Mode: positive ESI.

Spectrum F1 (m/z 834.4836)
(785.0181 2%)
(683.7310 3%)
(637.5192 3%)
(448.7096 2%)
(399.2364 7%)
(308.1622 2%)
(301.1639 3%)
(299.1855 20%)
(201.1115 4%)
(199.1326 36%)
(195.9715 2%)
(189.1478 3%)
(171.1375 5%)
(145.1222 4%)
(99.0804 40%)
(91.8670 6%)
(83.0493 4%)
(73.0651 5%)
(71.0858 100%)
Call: By mass alone: 99.0804 C6H11O+, 71.0858 C5H11+. Retention 9.0 min.

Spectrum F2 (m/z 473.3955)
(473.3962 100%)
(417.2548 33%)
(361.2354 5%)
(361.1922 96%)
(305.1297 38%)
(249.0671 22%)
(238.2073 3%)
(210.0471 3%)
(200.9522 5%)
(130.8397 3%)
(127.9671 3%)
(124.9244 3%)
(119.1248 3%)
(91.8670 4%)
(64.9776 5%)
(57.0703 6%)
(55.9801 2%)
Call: Best ion formula, uncertain: C29H54NaO3+. This ion alone may not settle the call. Much of the strong signal is not assigned to this ion. Retention 9.1 min.

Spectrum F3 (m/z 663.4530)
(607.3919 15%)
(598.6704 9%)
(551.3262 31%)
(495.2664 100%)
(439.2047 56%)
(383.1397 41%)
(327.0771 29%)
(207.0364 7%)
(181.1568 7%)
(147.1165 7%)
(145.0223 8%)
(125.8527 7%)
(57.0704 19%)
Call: Neutral losses: C4H8 to 607.3919. Retention 10.6 min.

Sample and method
Source given for the study: environmental samples
Acquired on: Q Exactive
Preparation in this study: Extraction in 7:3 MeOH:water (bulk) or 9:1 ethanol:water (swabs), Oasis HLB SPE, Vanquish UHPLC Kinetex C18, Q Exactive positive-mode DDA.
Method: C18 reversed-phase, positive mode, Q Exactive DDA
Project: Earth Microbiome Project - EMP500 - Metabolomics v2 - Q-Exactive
